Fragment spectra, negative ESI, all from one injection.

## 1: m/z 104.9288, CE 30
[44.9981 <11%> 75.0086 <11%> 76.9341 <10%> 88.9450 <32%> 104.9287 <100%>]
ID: Reads as inorganic or metal-containing ion. (p = 0.80). Observed at 444 s.

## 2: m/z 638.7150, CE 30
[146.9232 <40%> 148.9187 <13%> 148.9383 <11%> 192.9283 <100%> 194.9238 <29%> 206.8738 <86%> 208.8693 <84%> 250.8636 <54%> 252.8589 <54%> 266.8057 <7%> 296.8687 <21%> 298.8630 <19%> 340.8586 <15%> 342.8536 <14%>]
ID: Reads as inorganic or metal-containing ion. (p = 0.80). Observed at 444 s.

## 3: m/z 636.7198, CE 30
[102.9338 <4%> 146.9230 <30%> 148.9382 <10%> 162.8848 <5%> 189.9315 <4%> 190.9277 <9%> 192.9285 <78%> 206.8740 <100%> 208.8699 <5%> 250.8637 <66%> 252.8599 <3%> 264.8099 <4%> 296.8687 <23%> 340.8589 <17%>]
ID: Reads as inorganic or metal-containing ion. (p = 0.80). Observed at 444 s.

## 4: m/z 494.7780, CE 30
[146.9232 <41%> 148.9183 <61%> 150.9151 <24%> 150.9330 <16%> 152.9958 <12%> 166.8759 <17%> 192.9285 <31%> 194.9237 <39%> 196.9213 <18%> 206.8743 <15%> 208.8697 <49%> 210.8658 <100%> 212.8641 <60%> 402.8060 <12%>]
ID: Reads as inorganic or metal-containing ion. (p = 0.80). Observed at 444 s.

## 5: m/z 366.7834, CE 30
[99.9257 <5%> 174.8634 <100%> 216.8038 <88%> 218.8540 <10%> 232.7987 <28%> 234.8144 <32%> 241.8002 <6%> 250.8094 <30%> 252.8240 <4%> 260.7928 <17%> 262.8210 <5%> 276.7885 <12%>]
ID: Reads as inorganic or metal-containing ion. (p = 0.80). Observed at 444 s.

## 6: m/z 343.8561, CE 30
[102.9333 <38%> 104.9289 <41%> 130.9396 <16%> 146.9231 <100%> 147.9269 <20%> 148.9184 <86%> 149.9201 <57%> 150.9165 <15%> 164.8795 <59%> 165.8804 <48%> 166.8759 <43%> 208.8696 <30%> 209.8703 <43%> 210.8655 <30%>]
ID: Reads as inorganic or metal-containing ion. (p = 0.80). Observed at 444 s.

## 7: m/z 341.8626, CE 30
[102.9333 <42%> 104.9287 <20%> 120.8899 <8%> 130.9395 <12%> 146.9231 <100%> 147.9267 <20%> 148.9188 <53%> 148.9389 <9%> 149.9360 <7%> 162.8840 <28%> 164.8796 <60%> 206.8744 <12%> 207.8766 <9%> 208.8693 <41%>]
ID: Reads as inorganic or metal-containing ion. (p = 0.80). Observed at 444 s.

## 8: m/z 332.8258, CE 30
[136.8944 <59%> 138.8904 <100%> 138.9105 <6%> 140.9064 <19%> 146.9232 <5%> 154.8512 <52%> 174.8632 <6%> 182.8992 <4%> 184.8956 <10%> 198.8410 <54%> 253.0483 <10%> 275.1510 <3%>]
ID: Reads as inorganic or metal-containing ion. (p = 0.80). Observed at 444 s.

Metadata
Organism: Mus musculus
Mass spectrometer: Thermo Orbitrap Exploris 120
This injection: extract: 80% methanol-water; dose: 24 mg/kg; strain: C57BL/6J; time: 8 weeks; material: ileal contents; treatment: sodium fluoride (gavage)
Data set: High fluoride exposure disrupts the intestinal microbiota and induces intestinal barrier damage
